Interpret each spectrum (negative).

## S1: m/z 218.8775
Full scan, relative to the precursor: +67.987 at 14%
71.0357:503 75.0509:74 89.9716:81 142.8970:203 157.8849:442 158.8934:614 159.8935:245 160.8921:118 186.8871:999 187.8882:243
Reads as inorganic or metal-containing ion. RT 16.2 min. CE 21.5.

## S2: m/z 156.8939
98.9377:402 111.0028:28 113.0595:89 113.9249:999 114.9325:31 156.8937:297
Reads as inorganic or metal-containing ion. The spectrum may be mixed. RT 16.2 min. CE 21.5.

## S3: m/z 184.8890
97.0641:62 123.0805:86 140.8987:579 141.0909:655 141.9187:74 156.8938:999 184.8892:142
Neutral losses: CO to 156.8938, CO2 to 140.8987. The spectrum may be mixed. RT 16.2 min. CE 21.5.

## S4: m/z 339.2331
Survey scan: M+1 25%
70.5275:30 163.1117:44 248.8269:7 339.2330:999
Likely 2,2`-Methylenebis(6-tert-butyl-p-cresol), Cc1cc(Cc2cc(C)cc(C(C)(C)C)c2O)c(O)c(C(C)(C)C)c1 (C23H32O2, [M-H]-). RT 16.2 min. CE 21.5.

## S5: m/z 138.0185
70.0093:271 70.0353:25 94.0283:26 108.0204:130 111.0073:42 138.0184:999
Reads as inorganic or metal-containing ion. A better scan would help confirm this. RT 16.2 min. CE 21.5.

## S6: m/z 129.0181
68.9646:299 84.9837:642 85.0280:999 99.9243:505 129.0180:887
Reads as inorganic or metal-containing ion. The spectrum may be mixed. RT 16.2 min. CE 21.5.

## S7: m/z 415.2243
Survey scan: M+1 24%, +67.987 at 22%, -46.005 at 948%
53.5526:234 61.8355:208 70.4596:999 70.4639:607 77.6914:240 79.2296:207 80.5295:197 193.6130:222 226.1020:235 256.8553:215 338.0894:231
Tentative composition C23H31N2O5-. This ion alone may not settle the call. Some main peaks are unassigned, so the spectrum may be mixed. RT 16.2 min. CE 21.5.

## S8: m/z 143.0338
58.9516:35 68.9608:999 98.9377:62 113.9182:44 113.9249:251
Reads as inorganic or metal-containing ion. A better scan would help confirm this. The spectrum may be mixed. RT 16.2 min. CE 21.5.

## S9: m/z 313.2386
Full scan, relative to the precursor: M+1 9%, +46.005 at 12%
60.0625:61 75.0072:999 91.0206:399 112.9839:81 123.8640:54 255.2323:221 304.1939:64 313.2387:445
C18H33O4-; most likely C18H34O4 as [M-H]-. No structure assigned. Some main peaks are unassigned, so the spectrum may be mixed. RT 16.2 min. CE 21.5.

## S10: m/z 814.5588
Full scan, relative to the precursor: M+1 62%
106.8973:25 229.8598:24 230.9652:25 269.2488:67[C17H33O2-] 270.2517:37 279.2331:999[C18H31O2-] 280.2359:50 283.2646:245[C18H35O2-] 477.8303:26 552.3293:46 641.3090:28 814.5606:839[C42H82NNaO10P- (precursor)]
Tentative composition C42H82NNaO10P-. This ion alone may not settle the call. RT 16.3 min. CE 21.5.

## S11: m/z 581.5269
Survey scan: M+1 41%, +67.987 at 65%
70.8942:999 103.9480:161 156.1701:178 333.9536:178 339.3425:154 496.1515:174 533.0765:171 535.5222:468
Tentative composition C35H69N2O4-. Some main peaks are unassigned, so the spectrum may be mixed. RT 16.3 min. CE 21.5.

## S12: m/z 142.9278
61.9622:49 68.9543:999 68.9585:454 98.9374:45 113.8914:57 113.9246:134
Reads as inorganic or metal-containing ion. The spectrum may be mixed. RT 16.3 min. CE 21.5.

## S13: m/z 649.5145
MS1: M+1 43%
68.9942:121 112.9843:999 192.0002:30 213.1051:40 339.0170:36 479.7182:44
Tentative composition C36H70N2NaO6-. This ion alone may not settle the call. RT 16.3 min. CE 21.5.

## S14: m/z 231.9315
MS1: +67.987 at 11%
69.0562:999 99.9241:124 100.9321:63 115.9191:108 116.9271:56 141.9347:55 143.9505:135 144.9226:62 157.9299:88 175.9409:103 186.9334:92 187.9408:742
Reads as inorganic or metal-containing ion. RT 16.3 min. CE 21.5.

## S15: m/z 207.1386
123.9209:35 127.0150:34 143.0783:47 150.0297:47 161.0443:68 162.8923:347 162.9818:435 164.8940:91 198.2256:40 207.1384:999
Reads as inorganic or metal-containing ion. The spectrum may be mixed. RT 16.3 min. CE 21.5.

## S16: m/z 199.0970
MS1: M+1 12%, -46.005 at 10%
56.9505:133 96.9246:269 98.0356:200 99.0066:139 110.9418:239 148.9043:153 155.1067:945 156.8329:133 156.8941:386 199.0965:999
Neutral losses: CO2 to 155.1067. RT 16.3 min. CE 21.5.

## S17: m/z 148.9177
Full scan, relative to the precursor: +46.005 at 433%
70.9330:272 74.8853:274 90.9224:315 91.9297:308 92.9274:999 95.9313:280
Reads as inorganic or metal-containing ion. A better scan would help confirm this. RT 16.3 min. CE 21.5.

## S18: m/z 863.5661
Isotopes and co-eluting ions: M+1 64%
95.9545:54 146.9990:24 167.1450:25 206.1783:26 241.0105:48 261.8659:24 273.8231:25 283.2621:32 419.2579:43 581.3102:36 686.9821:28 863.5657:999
Ion formula C45H84O13P-; adduct and structure open. RT 16.4 min. CE 21.5.

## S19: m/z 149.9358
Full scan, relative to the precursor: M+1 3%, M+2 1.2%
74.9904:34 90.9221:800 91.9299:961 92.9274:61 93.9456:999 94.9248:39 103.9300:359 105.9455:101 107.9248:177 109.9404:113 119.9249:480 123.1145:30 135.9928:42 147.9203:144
Reads as inorganic or metal-containing ion. RT 16.4 min. CE 21.5.

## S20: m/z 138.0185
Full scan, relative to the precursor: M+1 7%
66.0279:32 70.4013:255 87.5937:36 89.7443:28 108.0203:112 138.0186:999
Reads as inorganic or metal-containing ion. A better scan would help confirm this. RT 16.4 min. CE 21.5.

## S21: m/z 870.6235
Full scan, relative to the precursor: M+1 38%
96.9587:131 206.7575:89 220.0652:82 255.2326:303[C16H31O2-] 277.2177:228[C18H29O2-] 279.2335:999[C18H31O2-] 291.0874:78[C15H15O6-] 342.1056:82 400.4516:73 714.5032:550 826.5948:119[C46H85NO9P- loss of C2H4O] 849.4274:96 865.4313:74 870.6224:901[C48H89NO10P- (precursor)]
A weak lead: PS 42:2, C48H90NO10P, [M-H]-. RT 16.4 min. CE 21.5.

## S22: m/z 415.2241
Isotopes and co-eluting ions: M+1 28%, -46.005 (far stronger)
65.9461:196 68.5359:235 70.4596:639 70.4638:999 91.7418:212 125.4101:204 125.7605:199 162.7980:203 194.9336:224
Tentative composition C23H31N2O5-. This ion alone may not settle the call. Some main peaks are unassigned, so the spectrum may be mixed. RT 16.4 min. CE 21.5.

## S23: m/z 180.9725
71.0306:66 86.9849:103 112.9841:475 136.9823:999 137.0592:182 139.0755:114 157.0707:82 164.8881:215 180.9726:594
Reads as inorganic or metal-containing ion. The spectrum may be mixed. RT 16.4 min. CE 21.5.

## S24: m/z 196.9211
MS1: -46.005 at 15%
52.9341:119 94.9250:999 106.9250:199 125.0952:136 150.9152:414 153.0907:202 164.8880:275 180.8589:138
Reads as inorganic or metal-containing ion. RT 16.4 min. CE 21.5.

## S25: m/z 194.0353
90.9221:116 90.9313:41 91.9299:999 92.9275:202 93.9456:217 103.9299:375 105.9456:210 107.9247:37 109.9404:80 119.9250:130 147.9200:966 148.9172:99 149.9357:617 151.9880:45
Reads as inorganic or metal-containing ion. The spectrum may be mixed. RT 16.4 min. CE 21.5.

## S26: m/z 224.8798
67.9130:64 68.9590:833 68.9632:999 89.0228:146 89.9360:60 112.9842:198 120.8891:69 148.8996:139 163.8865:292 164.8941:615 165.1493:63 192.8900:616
Reads as inorganic or metal-containing ion. RT 16.4 min. CE 21.5.

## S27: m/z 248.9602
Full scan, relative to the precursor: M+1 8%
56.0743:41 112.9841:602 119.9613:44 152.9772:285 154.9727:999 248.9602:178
Reads as inorganic or metal-containing ion. RT 16.5 min. CE 21.5.

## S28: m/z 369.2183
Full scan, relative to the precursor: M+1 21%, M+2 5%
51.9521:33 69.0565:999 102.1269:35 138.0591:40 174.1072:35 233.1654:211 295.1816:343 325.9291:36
Tentative composition C22H29N2O3-. A better scan would help confirm this. RT 16.5 min. CE 21.5.

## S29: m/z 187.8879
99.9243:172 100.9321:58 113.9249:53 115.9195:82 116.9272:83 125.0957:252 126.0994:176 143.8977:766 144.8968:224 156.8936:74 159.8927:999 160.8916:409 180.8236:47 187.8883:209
Reads as inorganic or metal-containing ion. RT 16.5 min. CE 21.5.

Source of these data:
Organism or sample type: Solanum lycopersicum
MS platform: Thermo Q Exactive Plus Orbitrap
Preparation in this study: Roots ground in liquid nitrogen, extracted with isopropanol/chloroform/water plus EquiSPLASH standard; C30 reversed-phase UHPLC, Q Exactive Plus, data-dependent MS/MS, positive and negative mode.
Run details: method: C30 reversed phase, negative mode; strain: Moneymaker; extract: isopropanol/chloroform/methanol lipid extraction; material: roots; treatment: hypoxia (48 h waterlogging)
Data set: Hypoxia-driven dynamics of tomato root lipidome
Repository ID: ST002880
